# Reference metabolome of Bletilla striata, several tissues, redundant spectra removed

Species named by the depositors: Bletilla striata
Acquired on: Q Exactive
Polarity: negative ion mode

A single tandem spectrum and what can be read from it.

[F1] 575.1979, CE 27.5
{"moz": [59.014,71.014,89.024,93.035,101.024,113.024,113.996,115.004,119.035,119.050,175.025,221.045,293.124,293.149], "h": [40,24,28,12,17,12,8,14,12,6,15,14,100,7], "ann": ["C2H3O2-","C3H3O2-","C3H5O3-","C6H5O-","C4H5O3-","C5H5O3-","","C4H3O4-","C4H7O4-","C8H7O-","C6H7O6-","","",""]}
What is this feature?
Best ion formula, uncertain: C25H35O15-.
